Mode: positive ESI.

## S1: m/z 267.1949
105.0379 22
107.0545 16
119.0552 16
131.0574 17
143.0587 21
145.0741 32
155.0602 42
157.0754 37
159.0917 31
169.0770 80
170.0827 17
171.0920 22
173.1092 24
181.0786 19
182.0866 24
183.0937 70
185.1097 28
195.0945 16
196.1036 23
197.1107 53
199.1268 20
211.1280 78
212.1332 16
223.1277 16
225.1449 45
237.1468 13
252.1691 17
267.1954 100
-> Not annotated. Retention time: 5.7 min.

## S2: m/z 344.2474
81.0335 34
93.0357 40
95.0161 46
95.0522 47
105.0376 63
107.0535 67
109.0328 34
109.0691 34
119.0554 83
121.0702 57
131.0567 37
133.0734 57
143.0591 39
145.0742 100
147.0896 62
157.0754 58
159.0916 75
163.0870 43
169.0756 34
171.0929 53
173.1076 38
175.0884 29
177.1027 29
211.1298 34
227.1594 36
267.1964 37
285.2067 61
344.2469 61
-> Low-mass fragments fit 81.0335 C5H5O+. Retention time: 5.7 min.

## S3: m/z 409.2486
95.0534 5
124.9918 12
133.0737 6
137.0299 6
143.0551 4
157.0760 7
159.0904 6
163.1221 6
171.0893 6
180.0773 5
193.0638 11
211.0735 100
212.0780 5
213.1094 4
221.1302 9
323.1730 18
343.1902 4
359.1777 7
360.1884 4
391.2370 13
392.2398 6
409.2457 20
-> Best ion formula, uncertain: C25H33N2O3+. This scan alone may not settle the call. Retention time: 5.7 min.

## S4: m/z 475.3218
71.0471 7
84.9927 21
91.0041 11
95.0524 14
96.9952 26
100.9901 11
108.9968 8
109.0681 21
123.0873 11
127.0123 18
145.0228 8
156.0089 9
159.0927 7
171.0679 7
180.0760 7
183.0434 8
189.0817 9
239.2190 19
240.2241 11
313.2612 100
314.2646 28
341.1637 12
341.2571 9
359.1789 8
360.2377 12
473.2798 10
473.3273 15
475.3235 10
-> Unassigned. Retention time: 5.8 min.

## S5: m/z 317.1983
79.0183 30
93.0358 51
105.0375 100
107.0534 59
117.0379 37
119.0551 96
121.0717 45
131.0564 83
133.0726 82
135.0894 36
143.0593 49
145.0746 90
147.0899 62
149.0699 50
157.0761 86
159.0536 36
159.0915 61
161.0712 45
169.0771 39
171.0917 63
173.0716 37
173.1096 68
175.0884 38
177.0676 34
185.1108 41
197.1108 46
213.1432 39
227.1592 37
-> Low-mass fragments fit 171.0917 C11H11N2+, 159.0915 C10H11N2+, 157.0761 C10H9N2+, 79.0183 C5H3O+. Retention time: 5.8 min.

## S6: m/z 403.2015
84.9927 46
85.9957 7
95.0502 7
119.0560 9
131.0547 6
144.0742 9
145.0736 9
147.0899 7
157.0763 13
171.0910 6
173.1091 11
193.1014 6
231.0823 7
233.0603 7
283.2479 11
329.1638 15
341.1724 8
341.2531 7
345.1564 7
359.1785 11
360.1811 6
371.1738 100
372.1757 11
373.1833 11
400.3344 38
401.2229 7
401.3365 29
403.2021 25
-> Mass differences fit CH4O to 371.1738. Low-mass fragments fit 157.0763 C10H9N2+. Retention time: 5.9 min.

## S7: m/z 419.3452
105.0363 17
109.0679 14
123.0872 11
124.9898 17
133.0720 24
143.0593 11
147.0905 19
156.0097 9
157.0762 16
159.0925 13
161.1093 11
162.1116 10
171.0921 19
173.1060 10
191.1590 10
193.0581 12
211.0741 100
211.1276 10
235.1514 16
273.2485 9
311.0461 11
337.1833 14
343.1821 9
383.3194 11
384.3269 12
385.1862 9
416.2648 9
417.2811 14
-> Low-mass fragments fit 171.0921 C11H11N2+, 157.0762 C10H9N2+. Retention time: 5.9 min.

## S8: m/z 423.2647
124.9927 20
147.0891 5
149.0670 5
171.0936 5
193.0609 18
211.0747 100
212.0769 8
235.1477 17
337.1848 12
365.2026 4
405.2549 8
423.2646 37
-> C26H35N2O3+; most likely C26H34N2O3 as [M+H]+. No structure assigned. This scan alone may not settle the call. Estimated probability 0.73. Retention time: 5.9 min.

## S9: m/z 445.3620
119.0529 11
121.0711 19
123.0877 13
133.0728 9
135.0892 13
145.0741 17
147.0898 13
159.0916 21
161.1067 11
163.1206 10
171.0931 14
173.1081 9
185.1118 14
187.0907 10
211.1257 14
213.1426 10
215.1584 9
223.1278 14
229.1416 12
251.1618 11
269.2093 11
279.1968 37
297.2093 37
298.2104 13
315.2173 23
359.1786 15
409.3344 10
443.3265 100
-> Low-mass fragments fit 161.1067 C10H13N2+, 159.0916 C10H11N2+. Retention time: 6.1 min.

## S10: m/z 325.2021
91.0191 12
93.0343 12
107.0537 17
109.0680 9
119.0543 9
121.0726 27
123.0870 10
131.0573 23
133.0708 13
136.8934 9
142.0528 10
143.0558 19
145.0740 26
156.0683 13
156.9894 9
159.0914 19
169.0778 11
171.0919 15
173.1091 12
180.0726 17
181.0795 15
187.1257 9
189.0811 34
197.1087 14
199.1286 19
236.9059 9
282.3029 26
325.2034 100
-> Low-mass fragments fit 171.0919 C11H11N2+, 159.0914 C10H11N2+. Retention time: 6.1 min.

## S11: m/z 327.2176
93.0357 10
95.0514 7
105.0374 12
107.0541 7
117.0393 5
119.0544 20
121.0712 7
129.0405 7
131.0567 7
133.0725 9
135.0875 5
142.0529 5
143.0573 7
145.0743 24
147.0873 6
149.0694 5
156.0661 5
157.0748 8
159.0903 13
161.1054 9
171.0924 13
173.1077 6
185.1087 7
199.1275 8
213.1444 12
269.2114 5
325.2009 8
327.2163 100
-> Low-mass fragments fit 173.1077 C11H13N2+. Retention time: 6.1 min.

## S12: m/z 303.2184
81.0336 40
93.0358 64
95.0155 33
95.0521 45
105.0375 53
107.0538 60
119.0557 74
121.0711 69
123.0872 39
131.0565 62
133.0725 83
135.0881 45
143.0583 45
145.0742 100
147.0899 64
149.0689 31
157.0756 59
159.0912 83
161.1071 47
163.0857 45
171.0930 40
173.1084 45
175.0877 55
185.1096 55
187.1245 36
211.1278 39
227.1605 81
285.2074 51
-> Mass differences fit H2O to 285.2074. Low-mass fragments fit 161.1071 C10H13N2+, 159.0912 C10H11N2+, 157.0756 C10H9N2+, 81.0336 C5H5O+. Retention time: 6.2 min.

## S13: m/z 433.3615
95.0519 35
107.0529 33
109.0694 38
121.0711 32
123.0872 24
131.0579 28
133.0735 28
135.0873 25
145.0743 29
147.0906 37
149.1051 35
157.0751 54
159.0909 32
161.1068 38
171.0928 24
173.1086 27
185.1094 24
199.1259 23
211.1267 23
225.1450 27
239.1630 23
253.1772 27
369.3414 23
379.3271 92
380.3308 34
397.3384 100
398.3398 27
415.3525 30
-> Mass differences fit 2 H2O to 397.3384. Low-mass fragments fit 161.1068 C10H13N2+. Retention time: 6.2 min.

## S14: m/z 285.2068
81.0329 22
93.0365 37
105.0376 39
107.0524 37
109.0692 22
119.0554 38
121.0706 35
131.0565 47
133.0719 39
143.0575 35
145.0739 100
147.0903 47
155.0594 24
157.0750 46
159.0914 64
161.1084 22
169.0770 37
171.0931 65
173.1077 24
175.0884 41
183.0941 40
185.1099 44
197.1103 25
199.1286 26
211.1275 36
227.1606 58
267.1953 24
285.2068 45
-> Mass differences fit H2O to 267.1953. Low-mass fragments fit 173.1077 C11H13N2+, 159.0914 C10H11N2+. Retention time: 6.3 min.

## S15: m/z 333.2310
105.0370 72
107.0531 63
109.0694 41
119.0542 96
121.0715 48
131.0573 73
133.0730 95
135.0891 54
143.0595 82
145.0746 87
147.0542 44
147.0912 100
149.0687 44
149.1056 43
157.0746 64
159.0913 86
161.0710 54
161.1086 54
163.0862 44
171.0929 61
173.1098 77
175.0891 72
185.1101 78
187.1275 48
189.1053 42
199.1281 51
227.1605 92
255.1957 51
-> Low-mass fragments fit 159.0913 C10H11N2+, 147.0912 C9H11N2+. Retention time: 6.3 min.

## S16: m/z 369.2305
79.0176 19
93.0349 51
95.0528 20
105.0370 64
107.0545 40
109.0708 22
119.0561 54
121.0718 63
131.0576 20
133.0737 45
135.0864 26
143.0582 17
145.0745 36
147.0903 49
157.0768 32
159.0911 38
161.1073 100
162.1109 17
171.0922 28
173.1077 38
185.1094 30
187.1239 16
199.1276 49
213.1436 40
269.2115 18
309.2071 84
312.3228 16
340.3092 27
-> Low-mass fragments fit 173.1077 C11H13N2+, 171.0922 C11H11N2+, 161.1073 C10H13N2+, 159.0911 C10H11N2+, 79.0176 C5H3O+. Retention time: 6.3 min.

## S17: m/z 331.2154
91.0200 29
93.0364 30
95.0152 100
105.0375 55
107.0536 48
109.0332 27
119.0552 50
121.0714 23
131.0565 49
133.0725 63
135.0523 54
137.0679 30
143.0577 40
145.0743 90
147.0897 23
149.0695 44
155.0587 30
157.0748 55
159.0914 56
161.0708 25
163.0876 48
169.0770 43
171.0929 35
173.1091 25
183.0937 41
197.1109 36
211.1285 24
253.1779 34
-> Low-mass fragments fit 159.0914 C10H11N2+. Retention time: 6.4 min.

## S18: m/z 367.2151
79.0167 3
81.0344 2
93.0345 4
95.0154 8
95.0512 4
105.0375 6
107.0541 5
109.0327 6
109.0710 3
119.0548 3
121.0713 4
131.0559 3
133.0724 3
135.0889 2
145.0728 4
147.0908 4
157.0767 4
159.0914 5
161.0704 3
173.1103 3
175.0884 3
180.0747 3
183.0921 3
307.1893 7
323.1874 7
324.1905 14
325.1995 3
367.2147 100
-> Low-mass fragments fit 159.0914 C10H11N2+. Retention time: 6.5 min.

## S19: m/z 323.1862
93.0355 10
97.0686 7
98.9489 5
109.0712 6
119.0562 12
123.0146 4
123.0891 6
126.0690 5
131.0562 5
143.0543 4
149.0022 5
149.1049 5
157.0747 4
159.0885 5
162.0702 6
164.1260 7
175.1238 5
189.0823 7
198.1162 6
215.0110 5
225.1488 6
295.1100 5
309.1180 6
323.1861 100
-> Best ion formula, uncertain: C18H27O5+. Possibly formed in the source. Retention time: 6.5 min.

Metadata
Sample origin: Sarcophyton glaucum
MS platform: maXis
Material: soft coral tissue, dried
Method: C18 reverse phase, ESI positive, maXis
Latitude and longitude as deposited: 7.08 N, 134.26 E
Extract: dichloromethane-methanol (1:1)
Genotype: clade D
Study: Sarcophyton coral samples from Palau
MassIVE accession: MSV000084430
